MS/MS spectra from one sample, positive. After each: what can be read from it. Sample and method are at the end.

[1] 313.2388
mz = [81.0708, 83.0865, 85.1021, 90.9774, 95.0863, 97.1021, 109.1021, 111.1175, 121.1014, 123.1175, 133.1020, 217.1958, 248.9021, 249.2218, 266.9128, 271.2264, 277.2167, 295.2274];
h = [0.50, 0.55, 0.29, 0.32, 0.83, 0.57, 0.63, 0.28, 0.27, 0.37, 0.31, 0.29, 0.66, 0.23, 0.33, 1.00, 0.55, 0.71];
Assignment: Ion formula C18H33O4+; adduct and structure open. Estimated probability 0.99. The spectrum may be mixed. It comes off at 1348 s. Collision energy 25.
Peaks: 81.0708 C6H9+; 83.0865 C6H11+; 85.1021 C6H13+; 95.0863 C7H11+; 97.1021 C7H13+; 109.1021 C8H13+; 111.1175 C8H15+; 121.1014 C9H13+; 123.1175 C9H15+; 133.1020 C10H13+

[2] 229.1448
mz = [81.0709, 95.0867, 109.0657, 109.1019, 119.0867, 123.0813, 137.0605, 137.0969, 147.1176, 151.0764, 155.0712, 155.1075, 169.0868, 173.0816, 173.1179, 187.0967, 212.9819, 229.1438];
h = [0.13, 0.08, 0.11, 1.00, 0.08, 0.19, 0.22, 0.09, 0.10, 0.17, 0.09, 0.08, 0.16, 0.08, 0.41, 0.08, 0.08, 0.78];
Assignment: Ion C12H21O4+, likely [M+H]+ of C12H20O4; structure open. Estimated probability 0.76. It comes off at 1348 s. Collision energy 25.
Peaks: 81.0709 C6H9+; 95.0867 C7H11+; 109.0657 C7H9O+; 109.1019 C8H13+; 119.0867 C9H11+; 123.0813 C8H11O+; 137.0969 C9H13O+; 147.1176 C11H15+; 151.0764 C9H11O2+; 155.0712 C8H11O3+; 155.1075 C9H15O2+; 169.0868 C9H13O3+; 173.0816 C8H13O4+; 173.1179 C9H17O3+; 229.1438 C12H21O4+ (precursor)

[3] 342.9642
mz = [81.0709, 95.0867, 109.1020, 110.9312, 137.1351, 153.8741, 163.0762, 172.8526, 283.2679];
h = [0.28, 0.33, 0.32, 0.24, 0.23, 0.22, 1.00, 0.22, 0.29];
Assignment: Low-mass fragments fit 109.1020 C8H13+, 95.0867 C7H11+, 81.0709 C6H9+. No formula scored well. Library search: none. The spectrum may be mixed. It comes off at 1348 s. Collision energy 25.

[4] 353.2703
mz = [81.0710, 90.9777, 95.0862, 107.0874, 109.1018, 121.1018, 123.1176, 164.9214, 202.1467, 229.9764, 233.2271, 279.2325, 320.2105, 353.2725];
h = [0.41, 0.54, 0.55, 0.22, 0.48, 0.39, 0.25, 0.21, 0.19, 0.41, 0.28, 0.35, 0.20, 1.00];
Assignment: Ion formula probably C21H37O4+. It comes off at 1349 s. Collision energy 25.

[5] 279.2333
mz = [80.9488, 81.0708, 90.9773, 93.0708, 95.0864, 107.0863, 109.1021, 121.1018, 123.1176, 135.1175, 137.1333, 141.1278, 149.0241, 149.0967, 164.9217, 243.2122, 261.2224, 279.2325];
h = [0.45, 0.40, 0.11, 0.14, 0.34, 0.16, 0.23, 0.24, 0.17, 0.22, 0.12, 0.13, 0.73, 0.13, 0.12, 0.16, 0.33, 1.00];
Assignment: Ion formula C18H31O2+; adduct and structure open. Likely class: Fatty Acyls. Estimated probability 1.00. The spectrum may be mixed. It comes off at 1349 s. Collision energy 25.
Peaks: 81.0708 C6H9+; 93.0708 C7H9+; 95.0864 C7H11+; 107.0863 C8H11+; 109.1021 C8H13+; 121.1018 C9H13+; 123.1176 C9H15+; 135.1175 C10H15+; 137.1333 C10H17+; 141.1278 C9H17O+; 149.0967 C10H13O+; 243.2122 C18H27+; 261.2224 C18H29O+; 279.2325 C18H31O2+ (precursor)

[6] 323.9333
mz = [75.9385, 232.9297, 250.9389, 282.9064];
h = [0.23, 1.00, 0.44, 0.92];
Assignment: Reads as inorganic or metal-containing ion. A better scan would help confirm this. Estimated probability 0.78. It comes off at 1349 s. Collision energy 25.

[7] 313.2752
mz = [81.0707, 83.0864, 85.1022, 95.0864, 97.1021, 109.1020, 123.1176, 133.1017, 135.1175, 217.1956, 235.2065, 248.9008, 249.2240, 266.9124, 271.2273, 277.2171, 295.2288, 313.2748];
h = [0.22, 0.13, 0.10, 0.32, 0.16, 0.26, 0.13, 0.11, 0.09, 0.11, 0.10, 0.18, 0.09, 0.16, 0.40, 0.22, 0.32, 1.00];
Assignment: Ion formula C19H37O3+; adduct and structure open. Possibly formed in the source. Estimated probability 0.99. The spectrum may be mixed. It comes off at 1349 s. Collision energy 25.
Peaks: 81.0707 C6H9+; 83.0864 C6H11+; 85.1022 C6H13+; 95.0864 C7H11+; 97.1021 C7H13+; 109.1020 C8H13+; 123.1176 C9H15+; 133.1017 C10H13+; 135.1175 C10H15+; 235.2065 C16H27O+; 249.2240 C17H29O+; 313.2748 C19H37O3+ (precursor)

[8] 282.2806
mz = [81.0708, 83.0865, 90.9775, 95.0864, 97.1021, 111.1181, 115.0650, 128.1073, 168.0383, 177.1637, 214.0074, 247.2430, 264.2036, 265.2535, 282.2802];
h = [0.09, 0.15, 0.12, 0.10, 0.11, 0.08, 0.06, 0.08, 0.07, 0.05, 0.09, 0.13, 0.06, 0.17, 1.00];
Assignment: Ion formula C18H36NO+; adduct and structure open. It comes off at 1350 s. Collision energy 25.

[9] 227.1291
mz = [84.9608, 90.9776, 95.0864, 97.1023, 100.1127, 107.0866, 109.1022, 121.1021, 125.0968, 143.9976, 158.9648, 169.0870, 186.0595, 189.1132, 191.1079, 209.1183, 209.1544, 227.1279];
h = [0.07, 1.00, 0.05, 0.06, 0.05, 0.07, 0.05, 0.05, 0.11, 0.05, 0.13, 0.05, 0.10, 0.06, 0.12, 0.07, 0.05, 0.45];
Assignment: Ion formula probably C12H19O4+. Possibly formed in the source. Much of the strong signal is not assigned to this ion. The spectrum may be mixed. It comes off at 1350 s. Collision energy 25.

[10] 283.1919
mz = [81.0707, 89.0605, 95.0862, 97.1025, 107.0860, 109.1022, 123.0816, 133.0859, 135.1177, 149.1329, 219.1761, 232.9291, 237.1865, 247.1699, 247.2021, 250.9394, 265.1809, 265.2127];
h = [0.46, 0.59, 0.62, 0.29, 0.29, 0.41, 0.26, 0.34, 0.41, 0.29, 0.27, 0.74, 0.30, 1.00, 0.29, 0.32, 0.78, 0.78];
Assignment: Ion formula C16H27O4+; adduct and structure open. Estimated probability 0.99. The spectrum may be mixed. It comes off at 1350 s. Collision energy 25.
Peaks: 81.0707 C6H9+; 95.0862 C7H11+; 97.1025 C7H13+; 107.0860 C8H11+; 109.1022 C8H13+; 123.0816 C8H11O+; 135.1177 C10H15+; 149.1329 C11H17+; 219.1761 C15H23O+; 237.1865 C15H25O2+; 265.1809 C16H25O3+

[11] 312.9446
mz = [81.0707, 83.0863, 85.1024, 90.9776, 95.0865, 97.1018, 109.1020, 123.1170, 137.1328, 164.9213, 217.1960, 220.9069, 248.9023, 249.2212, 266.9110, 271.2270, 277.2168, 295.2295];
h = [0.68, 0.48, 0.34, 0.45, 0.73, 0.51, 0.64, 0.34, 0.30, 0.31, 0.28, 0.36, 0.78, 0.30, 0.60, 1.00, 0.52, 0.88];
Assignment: Low-mass fragments fit 109.1020 C8H13+, 97.1018 C7H13+, 95.0865 C7H11+, 85.1024 C6H13+, 83.0863 C6H11+, 81.0707 C6H9+. No formula scored well. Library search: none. The spectrum may be mixed. It comes off at 1350 s. Collision energy 25.

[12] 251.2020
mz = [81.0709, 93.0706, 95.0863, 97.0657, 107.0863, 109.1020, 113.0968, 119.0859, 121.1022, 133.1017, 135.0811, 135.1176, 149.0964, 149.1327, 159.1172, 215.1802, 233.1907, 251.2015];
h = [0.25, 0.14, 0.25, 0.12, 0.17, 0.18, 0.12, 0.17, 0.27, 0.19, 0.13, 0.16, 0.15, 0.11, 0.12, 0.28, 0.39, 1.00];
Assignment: Ion formula C16H27O2+; adduct and structure open. Estimated probability 1.00. It comes off at 1350 s. Collision energy 25.
Peaks: 81.0709 C6H9+; 93.0706 C7H9+; 95.0863 C7H11+; 97.0657 C6H9O+; 107.0863 C8H11+; 109.1020 C8H13+; 113.0968 C7H13O+; 119.0859 C9H11+; 121.1022 C9H13+; 133.1017 C10H13+; 135.0811 C9H11O+; 135.1176 C10H15+; 149.0964 C10H13O+; 149.1327 C11H17+; 215.1802 C16H23+; 251.2015 C16H27O2+ (precursor)

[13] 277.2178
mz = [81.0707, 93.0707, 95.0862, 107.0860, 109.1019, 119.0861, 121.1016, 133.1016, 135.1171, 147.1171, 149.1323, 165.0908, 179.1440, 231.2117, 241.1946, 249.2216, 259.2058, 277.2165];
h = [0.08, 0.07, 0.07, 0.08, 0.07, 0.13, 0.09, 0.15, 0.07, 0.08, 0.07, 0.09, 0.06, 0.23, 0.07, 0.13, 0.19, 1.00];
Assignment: Low-mass fragments fit 121.1016 C9H13+, 119.0861 C9H11+, 109.1019 C8H13+, 107.0860 C8H11+, 95.0862 C7H11+, 93.0707 C7H9+, 81.0707 C6H9+. No formula scored well. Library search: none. It comes off at 1350 s. Collision energy 25.

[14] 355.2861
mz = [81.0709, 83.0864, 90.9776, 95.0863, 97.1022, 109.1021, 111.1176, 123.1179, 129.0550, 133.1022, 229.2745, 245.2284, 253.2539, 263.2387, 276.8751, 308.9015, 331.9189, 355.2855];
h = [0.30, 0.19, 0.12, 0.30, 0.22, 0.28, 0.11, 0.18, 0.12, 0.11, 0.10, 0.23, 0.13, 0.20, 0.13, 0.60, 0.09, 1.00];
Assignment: Ion formula C21H39O4+; adduct and structure open. Estimated probability 0.99. It comes off at 1351 s. Collision energy 25.
Peaks: 81.0709 C6H9+; 83.0864 C6H11+; 95.0863 C7H11+; 97.1022 C7H13+; 109.1021 C8H13+; 111.1176 C8H15+; 123.1179 C9H15+; 129.0550 C6H9O3+; 133.1022 C10H13+; 245.2284 C18H29+; 253.2539 C17H33O+; 263.2387 C18H31O+; 355.2855 C21H39O4+ (precursor)

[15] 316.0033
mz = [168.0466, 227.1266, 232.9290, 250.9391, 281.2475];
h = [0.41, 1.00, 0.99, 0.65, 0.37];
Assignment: Reads as inorganic or metal-containing ion. A better scan would help confirm this. Estimated probability 0.78. It comes off at 1351 s. Collision energy 25.

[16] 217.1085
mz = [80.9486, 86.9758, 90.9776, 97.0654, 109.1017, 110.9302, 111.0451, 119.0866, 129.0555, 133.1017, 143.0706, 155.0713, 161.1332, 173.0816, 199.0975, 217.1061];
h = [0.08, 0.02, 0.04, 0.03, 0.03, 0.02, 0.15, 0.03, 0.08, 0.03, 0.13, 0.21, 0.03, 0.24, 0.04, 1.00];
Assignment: Losses from the precursor: H2O to 199.0975. Tentative formulas, best first: C10H17O5+ (score 0.88, explains 66%). Top candidate: [M+H]+ of C10H16O5. Under C10H17O5+: fragment formulas: 199.0975 C10H15O4+, 173.0816 C8H13O4+, 155.0713 C8H11O3+, 143.0706 C7H11O3+, 129.0555 C6H9O3+, 119.0866 C9H11+, 111.0451 C6H7O2+, 109.1017 C8H13+, 97.0654 C6H9O+. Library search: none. It comes off at 1351 s. Collision energy 25.

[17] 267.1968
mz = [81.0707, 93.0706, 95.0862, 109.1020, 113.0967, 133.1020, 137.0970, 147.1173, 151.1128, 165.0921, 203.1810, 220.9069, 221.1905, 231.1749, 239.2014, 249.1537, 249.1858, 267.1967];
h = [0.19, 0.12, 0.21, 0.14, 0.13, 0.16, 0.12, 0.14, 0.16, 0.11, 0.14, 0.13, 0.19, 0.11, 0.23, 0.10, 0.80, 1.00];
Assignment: Ion formula C16H27O3+; adduct and structure open. Estimated probability 1.00. It comes off at 1352 s. Collision energy 25.
Peaks: 81.0707 C6H9+; 93.0706 C7H9+; 95.0862 C7H11+; 109.1020 C8H13+; 113.0967 C7H13O+; 133.1020 C10H13+; 137.0970 C9H13O+; 147.1173 C11H15+; 151.1128 C10H15O+; 165.0921 C10H13O2+; 203.1810 C15H23+; 267.1967 C16H27O3+ (precursor)

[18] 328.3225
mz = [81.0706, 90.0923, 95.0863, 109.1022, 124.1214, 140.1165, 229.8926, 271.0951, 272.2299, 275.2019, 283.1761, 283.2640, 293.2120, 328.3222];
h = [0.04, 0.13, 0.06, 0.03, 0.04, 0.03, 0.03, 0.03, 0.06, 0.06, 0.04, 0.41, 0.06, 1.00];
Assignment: Ion formula probably C20H42NO2+. The call may need more than this one scan. The spectrum may be mixed. It comes off at 1352 s. Collision energy 25.

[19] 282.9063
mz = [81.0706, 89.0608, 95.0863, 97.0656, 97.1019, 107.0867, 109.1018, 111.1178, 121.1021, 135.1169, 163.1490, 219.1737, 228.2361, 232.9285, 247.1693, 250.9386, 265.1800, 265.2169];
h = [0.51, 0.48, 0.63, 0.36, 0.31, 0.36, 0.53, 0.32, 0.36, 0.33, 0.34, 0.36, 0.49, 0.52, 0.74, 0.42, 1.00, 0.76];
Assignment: Low-mass fragments fit 81.0706 C6H9+. No formula scored well. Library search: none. The spectrum may be mixed. It comes off at 1352 s. Collision energy 25.

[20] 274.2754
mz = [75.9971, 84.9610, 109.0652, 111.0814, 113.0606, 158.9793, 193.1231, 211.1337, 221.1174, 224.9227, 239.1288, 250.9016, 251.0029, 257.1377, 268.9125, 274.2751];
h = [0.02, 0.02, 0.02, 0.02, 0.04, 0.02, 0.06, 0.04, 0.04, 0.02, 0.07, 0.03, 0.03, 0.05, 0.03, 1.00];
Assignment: Ion formula probably C16H36NO2+. The spectrum may be mixed. It comes off at 1353 s. Collision energy 25.

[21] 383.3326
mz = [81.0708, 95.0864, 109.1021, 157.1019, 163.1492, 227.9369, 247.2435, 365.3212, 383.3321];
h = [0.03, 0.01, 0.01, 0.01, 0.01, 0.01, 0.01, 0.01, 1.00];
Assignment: Tentatively 3,5-cholestadien-7-one, CC(C)CCCC(C)C1CCC2C3C(=O)C=C4C=CCCC4(C)C3CCC12C (C27H42O, [M+H]+). Likely class: Steroids and steroid derivatives. Estimated probability 0.51. It comes off at 1353 s. Collision energy 25.
Chance of each structure: 3,5-cholestadien-7-one, CC(C)CCCC(C)C1CCC2C3C(=O)C=C4C=CCCC4(C)C3CCC12C as [M+H]+, p=0.51; CC(C)CCCC(C)C1CCC2C3=CC=C4CC(=O)CCC4(C)C3CCC21C as [M+H]+, p=0.13; 7-Oxocholesterol, CC(C)CCCC(C)C1CCC2C3C(=O)C=C4CC(O)CCC4(C)C3CCC12C as [M+H-H2O]+, p=0.04; CC(C)CCCC(C)C1CCC2C3C(C=O)=C4C=CCCC4(C)C3CCC12C as [M+H]+, p=0.04; none of these, p=0.28
Peaks: 81.0708 C6H9+; 95.0864 C7H11+; 109.1021 C8H13+; 157.1019 C12H13+; 163.1492 C12H19+; 247.2435 C18H31+; 383.3321 C27H43O+ (precursor)

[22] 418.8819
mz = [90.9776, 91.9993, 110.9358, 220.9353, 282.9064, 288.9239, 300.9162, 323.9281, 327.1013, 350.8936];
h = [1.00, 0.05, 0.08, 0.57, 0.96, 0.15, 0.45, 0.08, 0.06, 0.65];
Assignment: Reads as inorganic or metal-containing ion. Estimated probability 0.80. It comes off at 1353 s. Collision energy 25.

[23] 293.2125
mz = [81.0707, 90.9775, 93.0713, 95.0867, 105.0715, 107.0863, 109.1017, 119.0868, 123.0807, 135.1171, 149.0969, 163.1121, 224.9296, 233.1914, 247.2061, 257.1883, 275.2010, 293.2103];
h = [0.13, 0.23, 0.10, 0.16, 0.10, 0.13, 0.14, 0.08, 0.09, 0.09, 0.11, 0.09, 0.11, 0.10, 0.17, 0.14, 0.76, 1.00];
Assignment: Losses from the precursor: C2H4O2 to 233.1914. Low-mass fragments fit 119.0868 C9H11+, 109.1017 C8H13+, 107.0863 C8H11+, 95.0867 C7H11+, 93.0713 C7H9+, 81.0707 C6H9+. No formula scored well. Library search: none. It comes off at 1354 s. Collision energy 25.

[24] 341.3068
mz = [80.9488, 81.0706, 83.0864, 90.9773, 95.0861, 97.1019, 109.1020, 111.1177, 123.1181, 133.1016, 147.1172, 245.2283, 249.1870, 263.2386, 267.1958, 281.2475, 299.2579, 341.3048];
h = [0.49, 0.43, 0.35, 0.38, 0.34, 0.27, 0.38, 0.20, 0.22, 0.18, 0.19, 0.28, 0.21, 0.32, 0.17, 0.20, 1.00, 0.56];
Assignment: Low-mass fragments fit 133.1016 C10H13+, 123.1181 C9H15+, 111.1177 C8H15+, 109.1020 C8H13+, 97.1019 C7H13+, 95.0861 C7H11+, 83.0864 C6H11+, 81.0706 C6H9+. No formula scored well. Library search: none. It comes off at 1354 s. Collision energy 25.

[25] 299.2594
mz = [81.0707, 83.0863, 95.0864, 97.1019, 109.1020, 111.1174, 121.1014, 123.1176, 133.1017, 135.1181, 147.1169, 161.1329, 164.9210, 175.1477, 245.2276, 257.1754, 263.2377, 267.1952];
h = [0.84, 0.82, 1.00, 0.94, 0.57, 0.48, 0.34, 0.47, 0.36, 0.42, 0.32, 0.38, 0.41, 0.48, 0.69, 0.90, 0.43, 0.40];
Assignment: Ion C18H35O3+, likely [M+H]+ of C18H34O3; structure open. Estimated probability 0.77. The spectrum may be mixed. It comes off at 1354 s. Collision energy 25.
Chance of each structure for C18H34O3 [M+H]+: FA 18:1+1O, CCCCCCCCC1OC1CCCCCCCC(=O)O, p=0.07; 10-Oxooctadecanoic acid, CCCCCCCCC(=O)CCCCCCCCC(=O)O, p=0.05; 12-Oxooctadecanoic acid, CCCCCCC(=O)CCCCCCCCCCC(=O)O, p=0.04; none of these, p=0.84
Peaks: 81.0707 C6H9+; 83.0863 C6H11+; 95.0864 C7H11+; 97.1019 C7H13+; 109.1020 C8H13+; 111.1174 C8H15+; 121.1014 C9H13+; 123.1176 C9H15+; 133.1017 C10H13+; 135.1181 C10H15+; 161.1329 C12H17+; 245.2276 C18H29+

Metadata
Organism or sample type: Mus musculus
Acquired on: Thermo Q Exactive Plus Orbitrap
Material: liver
Treatment: high-fat diet
Time: 16 weeks
Method: positive mode, reversed phase C18
Genotype: wild type
This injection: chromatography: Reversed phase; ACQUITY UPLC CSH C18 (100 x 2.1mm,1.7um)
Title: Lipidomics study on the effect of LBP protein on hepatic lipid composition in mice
